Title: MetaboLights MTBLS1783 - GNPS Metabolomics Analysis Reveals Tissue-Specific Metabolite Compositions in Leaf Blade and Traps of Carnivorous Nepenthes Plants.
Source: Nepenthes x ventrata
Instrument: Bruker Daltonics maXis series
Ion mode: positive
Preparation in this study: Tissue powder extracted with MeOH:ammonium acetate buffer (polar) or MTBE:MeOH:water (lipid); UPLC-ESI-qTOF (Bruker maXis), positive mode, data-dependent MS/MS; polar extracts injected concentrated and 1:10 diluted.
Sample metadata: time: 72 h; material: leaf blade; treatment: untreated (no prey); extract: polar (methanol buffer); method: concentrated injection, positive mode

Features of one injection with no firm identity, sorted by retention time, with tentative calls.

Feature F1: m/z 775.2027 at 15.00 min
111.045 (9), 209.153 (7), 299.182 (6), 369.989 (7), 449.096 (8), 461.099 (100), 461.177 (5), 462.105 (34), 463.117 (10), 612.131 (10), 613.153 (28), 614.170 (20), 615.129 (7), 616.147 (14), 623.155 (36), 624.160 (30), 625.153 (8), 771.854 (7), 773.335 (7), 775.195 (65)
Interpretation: Precursor loses C6H10O5 to 613.153. Low-mass fragments fit 111.045 C6H7O2+.

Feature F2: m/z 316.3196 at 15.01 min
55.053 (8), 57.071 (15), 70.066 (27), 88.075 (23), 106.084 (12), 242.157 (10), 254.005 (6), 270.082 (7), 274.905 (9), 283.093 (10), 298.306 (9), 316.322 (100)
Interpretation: Ion C19H42NO2+, likely [M+H]+ of C19H41NO2; structure open.

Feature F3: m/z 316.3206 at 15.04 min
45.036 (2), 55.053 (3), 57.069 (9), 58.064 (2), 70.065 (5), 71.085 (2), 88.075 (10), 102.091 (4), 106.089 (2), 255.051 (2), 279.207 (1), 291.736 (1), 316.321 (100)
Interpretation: Ion formula C19H42NO2+; adduct and structure open. This scan alone may not settle the call. Estimated probability 0.97.
Fragment ions: 57.069 C4H9+; 71.085 C5H11+; 316.321 C19H42NO2+ precursor

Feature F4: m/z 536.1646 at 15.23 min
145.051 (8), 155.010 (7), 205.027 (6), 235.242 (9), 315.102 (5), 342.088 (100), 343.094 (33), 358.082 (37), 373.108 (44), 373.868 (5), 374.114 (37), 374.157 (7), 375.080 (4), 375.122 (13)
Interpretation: Precursor loses C6H10O5 to 374.114. Low-mass fragments fit 145.051 C7H5N4+.

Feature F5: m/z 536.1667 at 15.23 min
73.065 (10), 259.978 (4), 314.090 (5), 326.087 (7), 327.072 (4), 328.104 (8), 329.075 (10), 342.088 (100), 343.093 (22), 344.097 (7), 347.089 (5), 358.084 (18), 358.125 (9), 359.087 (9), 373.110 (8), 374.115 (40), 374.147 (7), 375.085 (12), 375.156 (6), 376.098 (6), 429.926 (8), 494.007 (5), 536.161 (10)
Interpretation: Precursor loses C6H10O5 to 374.115. Low-mass fragments fit 73.065 C4H9O+.

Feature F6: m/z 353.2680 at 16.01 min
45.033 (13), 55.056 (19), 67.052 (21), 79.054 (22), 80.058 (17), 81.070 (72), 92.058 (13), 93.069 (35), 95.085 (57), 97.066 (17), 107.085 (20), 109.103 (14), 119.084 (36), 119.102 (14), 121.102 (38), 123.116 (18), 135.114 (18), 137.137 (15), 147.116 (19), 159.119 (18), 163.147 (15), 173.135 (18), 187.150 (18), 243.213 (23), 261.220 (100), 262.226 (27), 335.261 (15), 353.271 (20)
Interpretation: Ion formula C21H37O4+; adduct and structure open. This scan alone may not settle the call.

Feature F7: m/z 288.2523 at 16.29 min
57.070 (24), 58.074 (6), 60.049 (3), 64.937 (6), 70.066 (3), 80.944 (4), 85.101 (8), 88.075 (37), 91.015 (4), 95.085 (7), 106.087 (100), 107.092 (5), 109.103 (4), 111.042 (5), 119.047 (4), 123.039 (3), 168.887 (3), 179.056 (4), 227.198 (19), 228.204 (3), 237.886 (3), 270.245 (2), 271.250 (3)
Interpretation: [M+H]+ of C16H33NO3; a weak lead is Lauryl diethanolamide, CCCCCCCCCCCC(=O)N(CCO)CCO or something close to it. Class: Fatty Acyls. This scan alone may not settle the call. Estimated probability 0.50.
Fragment ions: 57.070 C4H9+; 85.101 C6H13+; 88.075 C4H10NO+; 95.085 C7H11+; 106.087 C4H12NO2+
Ranked candidates for C16H33NO3 [M+H]+: 50% Lauryl diethanolamide, CCCCCCCCCCCC(=O)N(CCO)CCO; 50% something else

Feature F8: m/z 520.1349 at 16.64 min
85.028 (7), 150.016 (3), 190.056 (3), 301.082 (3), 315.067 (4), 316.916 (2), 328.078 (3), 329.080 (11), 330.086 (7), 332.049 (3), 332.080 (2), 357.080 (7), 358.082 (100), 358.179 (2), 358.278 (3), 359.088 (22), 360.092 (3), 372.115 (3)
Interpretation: Precursor loses C6H10O5 to 358.082. Low-mass fragments fit 85.028 C4H5O2+.

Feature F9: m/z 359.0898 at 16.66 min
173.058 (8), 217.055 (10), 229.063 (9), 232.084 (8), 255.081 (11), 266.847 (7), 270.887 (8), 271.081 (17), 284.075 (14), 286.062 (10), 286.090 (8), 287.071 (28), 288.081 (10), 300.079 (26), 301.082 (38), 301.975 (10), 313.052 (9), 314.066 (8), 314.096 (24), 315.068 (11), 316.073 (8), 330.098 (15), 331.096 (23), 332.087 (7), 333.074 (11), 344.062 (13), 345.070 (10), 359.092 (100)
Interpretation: Best ion formula, uncertain: C22H15O5+.

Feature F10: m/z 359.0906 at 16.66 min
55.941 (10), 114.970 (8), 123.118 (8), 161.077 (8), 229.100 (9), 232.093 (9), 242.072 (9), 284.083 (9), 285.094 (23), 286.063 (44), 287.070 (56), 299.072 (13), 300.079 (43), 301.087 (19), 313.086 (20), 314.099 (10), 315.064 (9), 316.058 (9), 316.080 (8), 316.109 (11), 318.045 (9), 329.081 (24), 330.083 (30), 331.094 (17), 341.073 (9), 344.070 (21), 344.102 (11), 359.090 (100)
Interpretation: Best ion formula, uncertain: C22H15O5+. This scan alone may not settle the call.

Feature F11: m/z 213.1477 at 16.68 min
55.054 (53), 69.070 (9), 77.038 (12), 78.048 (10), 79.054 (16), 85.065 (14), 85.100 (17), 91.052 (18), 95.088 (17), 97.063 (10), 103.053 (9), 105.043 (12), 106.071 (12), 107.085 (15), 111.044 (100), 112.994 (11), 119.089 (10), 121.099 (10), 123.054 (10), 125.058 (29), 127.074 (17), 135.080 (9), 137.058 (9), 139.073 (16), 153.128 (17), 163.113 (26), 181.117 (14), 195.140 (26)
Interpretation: Ion formula C12H21O3+; adduct and structure open. This scan alone may not settle the call. Estimated probability 0.97.
Fragment ions: 55.054 C4H7+; 69.070 C5H9+; 77.038 C6H5+; 79.054 C6H7+; 85.065 C5H9O+; 85.100 C6H13+; 103.053 C8H7+; 107.085 C8H11+; 111.044 C6H7O2+; 135.080 C9H11O+ (C3H10O2 lost); 153.128 C10H17O+ (C2H4O2 lost)

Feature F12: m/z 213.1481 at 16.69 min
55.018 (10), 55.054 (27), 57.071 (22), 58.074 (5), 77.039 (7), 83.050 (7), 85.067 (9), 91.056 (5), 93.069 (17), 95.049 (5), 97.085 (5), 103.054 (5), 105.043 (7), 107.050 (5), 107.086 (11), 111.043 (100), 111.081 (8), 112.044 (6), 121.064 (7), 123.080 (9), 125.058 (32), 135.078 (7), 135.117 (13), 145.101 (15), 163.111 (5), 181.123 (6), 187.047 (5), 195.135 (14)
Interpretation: Ion formula C12H21O3+; adduct and structure open. This scan alone may not settle the call. Estimated probability 0.97.
Fragment ions: 55.018 C3H3O+; 55.054 C4H7+; 77.039 C6H5+; 95.049 C6H7O+; 103.054 C8H7+; 107.086 C8H11+; 111.043 C6H7O2+; 123.080 C8H11O+ (C4H10O2 lost); 135.117 C10H15+ (C2H6O3 lost); 145.101 C11H13+ (CH8O3 lost); 163.111 C11H15O+ (CH6O2 lost)
Ranked candidates for C12H20O3 [M+H]+: 23% Dihydrojasmonic Acid, CCCCCC1C(=O)CCC1CC(=O)O; 3% 3-hexan-2-yl-4-(methoxymethyl)-2H-furan-5-one, CCCCC(C)C1=C(COC)C(=O)OC1; 74% something else

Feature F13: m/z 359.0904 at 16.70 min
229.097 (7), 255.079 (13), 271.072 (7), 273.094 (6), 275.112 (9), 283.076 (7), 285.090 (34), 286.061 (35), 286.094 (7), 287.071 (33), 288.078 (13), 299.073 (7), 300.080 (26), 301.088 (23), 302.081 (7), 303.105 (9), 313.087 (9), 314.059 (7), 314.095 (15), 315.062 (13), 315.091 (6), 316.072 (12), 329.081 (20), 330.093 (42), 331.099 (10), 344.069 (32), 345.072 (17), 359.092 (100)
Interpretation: Best ion formula, uncertain: C22H15O5+. This scan alone may not settle the call.

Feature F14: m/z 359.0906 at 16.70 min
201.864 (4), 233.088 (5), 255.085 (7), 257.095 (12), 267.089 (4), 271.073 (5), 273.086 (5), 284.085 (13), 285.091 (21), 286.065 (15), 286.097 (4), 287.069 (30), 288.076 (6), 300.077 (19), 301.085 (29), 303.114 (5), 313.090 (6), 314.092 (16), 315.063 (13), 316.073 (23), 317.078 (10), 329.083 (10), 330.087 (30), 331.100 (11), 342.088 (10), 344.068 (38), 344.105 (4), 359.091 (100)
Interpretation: Ion C22H15O5+, likely [M+H]+ of C22H14O5; structure open. Estimated probability 0.74.
Fragment ions: 257.095 C19H13O+; 285.091 C20H13O2+ (C2H2O3 lost); 287.069 C19H11O3+ (C3H4O2 lost); 300.077 C20H12O3+•; 301.085 C20H13O3+ (C2H2O2 lost); 314.092 C21H14O3+•; 316.073 C20H12O4+•; 330.087 C21H14O4+•; 342.088 C22H14O4+•; 344.068 C21H12O5+•; 359.091 C22H15O5+ precursor

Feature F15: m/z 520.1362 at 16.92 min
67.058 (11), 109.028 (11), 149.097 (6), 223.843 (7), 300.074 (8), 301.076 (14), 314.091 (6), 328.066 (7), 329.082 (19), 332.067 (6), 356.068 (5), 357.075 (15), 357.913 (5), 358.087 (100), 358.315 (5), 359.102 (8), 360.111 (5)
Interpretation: Formula candidates: C23H26N3O9S+ 0.21. Low-mass fragments fit 149.097 C10H13O+.
